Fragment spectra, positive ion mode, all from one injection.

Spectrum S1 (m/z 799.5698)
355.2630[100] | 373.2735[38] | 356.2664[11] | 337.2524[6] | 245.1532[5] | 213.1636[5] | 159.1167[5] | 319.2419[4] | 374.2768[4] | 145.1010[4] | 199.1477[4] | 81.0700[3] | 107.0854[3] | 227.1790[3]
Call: Best ion formula, uncertain: C48H79O9+. This ion alone may not settle the call. Confidence 0.90. RT 296 s.
Assigned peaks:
  373.2735 = C24H37O3+
  355.2630 = C24H35O2+
  337.2524 = C24H33O+
  319.2419 = C24H31+
  245.1532 = C16H21O2+
  213.1636 = C16H21+
  159.1167 = C12H15+

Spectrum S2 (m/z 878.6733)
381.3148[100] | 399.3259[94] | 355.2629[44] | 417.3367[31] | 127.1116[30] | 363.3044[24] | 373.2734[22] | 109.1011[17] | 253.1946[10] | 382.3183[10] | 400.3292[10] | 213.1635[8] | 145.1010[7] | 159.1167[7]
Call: Best ion formula, uncertain: C52H93O10+. What was isolated is the M+1 isotope of that ion. Confidence 0.69. RT 297 s.

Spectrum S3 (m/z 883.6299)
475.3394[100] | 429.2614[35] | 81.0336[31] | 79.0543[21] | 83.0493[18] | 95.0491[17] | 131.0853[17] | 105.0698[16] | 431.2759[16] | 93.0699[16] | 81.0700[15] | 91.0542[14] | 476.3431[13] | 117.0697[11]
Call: Small ions: 131.0853 C10H11+, 117.0697 C9H9+, 105.0698 C8H9+, 95.0491 C6H7O+, 93.0699 C7H9+, 91.0542 C7H7+, 83.0493 C5H7O+, 81.0700 C6H9+, 81.0336 C5H5O+, 79.0543 C6H7+. RT 298 s.

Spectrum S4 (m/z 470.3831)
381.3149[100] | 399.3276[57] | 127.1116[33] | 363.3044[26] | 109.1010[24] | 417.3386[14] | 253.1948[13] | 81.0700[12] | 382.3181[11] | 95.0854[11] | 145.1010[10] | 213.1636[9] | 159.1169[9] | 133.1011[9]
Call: Likely formula C27H48O5 ([M+NH4]+, ion C27H52NO5+). Likely class: Steroids and steroid derivatives. Confidence 0.98. RT 298 s.
Assigned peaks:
  381.3149 = C27H41O+
  253.1948 = C19H25+
  213.1636 = C16H21+
  159.1169 = C12H15+
  145.1010 = C11H13+
  127.1116 = C8H15O+
  109.1010 = C8H13+
  95.0854 = C7H11+
  81.0700 = C6H9+
Chance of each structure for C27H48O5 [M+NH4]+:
  5beta-Bufol, CC(CCCC(C)(O)CO)C1CCC2C3C(O)CC4CC(O)CCC4(C)C3CC(O)C12C: 0.08
  5b-Cholestane-3a,7a,12a,24,25-pentol, CC(CCC(O)C(C)(C)O)C1CCC2C3C(O)CC4CC(O)CCC4(C)C3CC(O)C12C: 0.07
  5alpha-cholestan-3beta,6alpha,8beta,15alpha,24S-triol, CC(C)C(O)CCC(C)C1CC(O)C2C1(C)CCC1C3(C)CCC(O)CC3C(O)CC12O: 0.04
  none of these: 0.81

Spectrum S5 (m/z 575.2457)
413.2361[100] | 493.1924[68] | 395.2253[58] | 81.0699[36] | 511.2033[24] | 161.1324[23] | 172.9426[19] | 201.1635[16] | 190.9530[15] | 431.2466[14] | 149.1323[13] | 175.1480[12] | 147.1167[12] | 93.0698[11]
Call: Small ions: 161.1324 C12H17+, 149.1323 C11H17+, 147.1167 C11H15+, 93.0698 C7H9+, 81.0699 C6H9+. RT 298 s.

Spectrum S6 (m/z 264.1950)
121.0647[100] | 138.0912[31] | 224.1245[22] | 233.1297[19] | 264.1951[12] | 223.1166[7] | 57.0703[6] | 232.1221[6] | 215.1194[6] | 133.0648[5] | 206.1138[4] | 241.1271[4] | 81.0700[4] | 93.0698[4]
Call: Likely N-[2-(4-hydroxyphenyl)ethyl]octanamide, CCCCCCCC(=O)NCCc1ccc(O)cc1 (C16H25NO2, [M+H]+). Likely class: Phenols. Confidence 0.78. RT 299 s.
Assigned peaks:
  264.1951 = precursor
  138.0912 = C8H12NO+
  133.0648 = C9H9O+
  121.0647 = C8H9O+
  57.0703 = C4H9+ from *CCCC
Chance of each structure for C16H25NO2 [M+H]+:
  N-[2-(4-hydroxyphenyl)ethyl]octanamide, CCCCCCCC(=O)NCCc1ccc(O)cc1: 0.78
  none of these: 0.22

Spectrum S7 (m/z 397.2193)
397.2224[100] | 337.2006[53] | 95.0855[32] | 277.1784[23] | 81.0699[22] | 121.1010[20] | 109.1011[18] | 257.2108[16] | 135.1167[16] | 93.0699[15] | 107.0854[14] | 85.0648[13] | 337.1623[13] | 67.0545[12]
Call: Small ions: 135.1167 C10H15+, 121.1010 C9H13+, 109.1011 C8H13+, 107.0854 C8H11+, 95.0855 C7H11+, 93.0699 C7H9+, 85.0648 C5H9O+, 81.0699 C6H9+, 67.0545 C5H7+. Candidate ion formulas, none certain: C19H34NaO7+ 0.16. RT 299 s.

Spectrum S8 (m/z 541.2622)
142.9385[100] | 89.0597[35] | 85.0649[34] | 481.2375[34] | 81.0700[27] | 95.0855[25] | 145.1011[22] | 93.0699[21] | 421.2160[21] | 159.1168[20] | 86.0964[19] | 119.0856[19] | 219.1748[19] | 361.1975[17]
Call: Neutral losses: C6H12O6 to 361.1975. Small ions: 159.1168 C12H15+, 145.1011 C11H13+, 119.0856 C9H11+, 95.0855 C7H11+, 93.0699 C7H9+, 89.0597 C4H9O2+, 86.0964 C5H12N+, 85.0649 C5H9O+, 81.0700 C6H9+. Possible markers: 89.0597 (polyethylene glycol unit), 86.0964 (leucine or isoleucine immonium). RT 300 s.

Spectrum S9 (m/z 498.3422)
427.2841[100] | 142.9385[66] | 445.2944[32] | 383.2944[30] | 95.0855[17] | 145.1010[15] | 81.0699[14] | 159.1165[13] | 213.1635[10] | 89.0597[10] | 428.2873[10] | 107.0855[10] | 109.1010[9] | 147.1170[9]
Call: Likely formula C27H44O7 ([M+NH4]+, ion C27H48NO7+). Likely class: Steroids and steroid derivatives. This scan alone may not settle the call. Confidence 0.89. RT 300 s.
Assigned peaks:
  445.2944 = C27H41O5+
  427.2841 = C27H39O4+
  383.2944 = C26H39O2+
  213.1635 = C16H21+
  159.1165 = C12H15+
  147.1170 = C11H15+
  145.1010 = C11H13+
  109.1010 = C8H13+
  107.0855 = C8H11+
  95.0855 = C7H11+
  81.0699 = C6H9+
Chance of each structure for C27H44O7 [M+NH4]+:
  CC(CCCC(C(=O)O)C(=O)O)C1CCC2C3C(O)CC4CC(O)CCC4(C)C3CC(O)C12C (in silico): 0.11
  none of these: 0.89

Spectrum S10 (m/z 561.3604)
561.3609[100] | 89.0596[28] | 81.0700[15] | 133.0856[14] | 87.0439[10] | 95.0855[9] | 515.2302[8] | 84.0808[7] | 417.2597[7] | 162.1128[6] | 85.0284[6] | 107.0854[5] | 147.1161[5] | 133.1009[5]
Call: Small ions: 162.1128 C7H16NO3+, 147.1161 C11H15+, 107.0854 C8H11+, 95.0855 C7H11+, 89.0596 C4H9O2+, 87.0439 C4H7O2+, 85.0284 C4H5O2+, 84.0808 C5H10N+, 81.0700 C6H9+. Possible markers: 89.0596 (polyethylene glycol unit), 84.0808 (lysine or pipecolate immonium). RT 300 s.

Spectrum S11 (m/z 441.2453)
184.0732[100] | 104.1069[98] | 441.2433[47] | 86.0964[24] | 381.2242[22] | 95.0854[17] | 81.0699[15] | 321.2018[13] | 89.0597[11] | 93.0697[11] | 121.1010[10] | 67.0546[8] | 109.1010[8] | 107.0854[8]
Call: Neutral losses: C2H4O2 to 381.2242. Small ions: 121.1010 C9H13+, 109.1010 C8H13+, 107.0854 C8H11+, 104.1069 C5H14NO+, 95.0854 C7H11+, 93.0697 C7H9+, 89.0597 C4H9O2+, 86.0964 C5H12N+, 81.0699 C6H9+, 67.0546 C5H7+. Possible markers: 104.1069 (choline). RT 301 s.

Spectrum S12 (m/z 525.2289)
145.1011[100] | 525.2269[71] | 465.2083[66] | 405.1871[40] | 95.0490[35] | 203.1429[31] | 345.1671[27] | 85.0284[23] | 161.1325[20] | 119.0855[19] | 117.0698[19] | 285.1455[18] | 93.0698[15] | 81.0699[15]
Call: Neutral losses: C2H4O2 to 465.2083, C6H12O6 to 345.1671. Small ions: 161.1325 C12H17+, 145.1011 C11H13+, 119.0855 C9H11+, 117.0698 C9H9+, 95.0490 C6H7O+, 93.0698 C7H9+, 85.0284 C4H5O2+, 81.0699 C6H9+. Candidate ion formulas, none certain: C21H37N2O13+ 0.48. RT 302 s.

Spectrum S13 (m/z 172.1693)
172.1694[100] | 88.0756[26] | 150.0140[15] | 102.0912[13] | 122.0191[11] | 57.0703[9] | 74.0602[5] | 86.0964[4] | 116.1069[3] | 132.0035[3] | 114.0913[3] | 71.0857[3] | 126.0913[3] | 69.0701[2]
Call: Tentatively Decanamide, CCCCCCCCCC(N)=O (C10H21NO, [M+H]+). Likely class: Fatty Acyls. Confidence 0.66. RT 303 s.
Assigned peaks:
  172.1694 = precursor
  116.1069 = C6H14NO+
  114.0913 = C6H12NO+
  102.0912 = C5H12NO+
  88.0756 = C4H10NO+
  86.0964 = C5H12N+
  74.0602 = C3H8NO+
  71.0857 = C5H11+
  69.0701 = C5H9+
  57.0703 = C4H9+
Chance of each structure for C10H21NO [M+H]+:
  Decanamide, CCCCCCCCCC(N)=O: 0.66
  none of these: 0.34

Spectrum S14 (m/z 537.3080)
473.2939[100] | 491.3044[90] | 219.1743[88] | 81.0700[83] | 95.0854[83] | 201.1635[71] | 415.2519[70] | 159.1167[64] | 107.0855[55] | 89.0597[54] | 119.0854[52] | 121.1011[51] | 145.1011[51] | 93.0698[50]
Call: Best ion formula, uncertain: C29H45O9+. This scan alone may not settle the call. Confidence 0.89. RT 303 s.
Assigned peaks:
  219.1743 = C15H23O+
  201.1635 = C15H21+
  159.1167 = C12H15+
  145.1011 = C11H13+
  121.1011 = C9H13+
  119.0854 = C9H11+
  107.0855 = C8H11+
  95.0854 = C7H11+
  93.0698 = C7H9+
  89.0597 = C4H9O2+
  81.0700 = C6H9+

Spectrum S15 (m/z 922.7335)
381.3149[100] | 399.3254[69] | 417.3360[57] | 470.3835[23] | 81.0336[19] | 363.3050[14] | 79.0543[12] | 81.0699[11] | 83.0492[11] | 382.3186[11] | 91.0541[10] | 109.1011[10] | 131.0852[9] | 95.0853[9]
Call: Likely 5beta-cholestane-3alpha,7alpha,12alpha,24,26-pentol, CC(CO)C(O)CCC(C)C1CCC2C3C(O)CC4CC(O)CCC4(C)C3CC(O)C12C or a close isomer (C27H48O5, [2M+NH4]+). Likely class: Steroids and steroid derivatives. This ion alone may not settle the call. Confidence 0.71. RT 304 s.
Assigned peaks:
  470.3835 = C27H52NO5+
  417.3360 = C27H45O3+
  399.3254 = C27H43O2+
  381.3149 = C27H41O+
  363.3050 = C27H39+
  131.0852 = C10H11+
  109.1011 = C8H13+
  95.0853 = C7H11+
  91.0541 = C7H7+
  83.0492 = C5H7O+
  81.0699 = C6H9+
  81.0336 = C5H5O+
  79.0543 = C6H7+

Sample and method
Sample origin: Homo sapiens
MS platform: Q Exactive
Study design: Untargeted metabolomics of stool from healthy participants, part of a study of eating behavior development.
Material: stool
Method: C18 RP-UHPLC, Q Exactive, positive mode
Clinical group: healthy
Extract: ethanol-water (9:1)
Project: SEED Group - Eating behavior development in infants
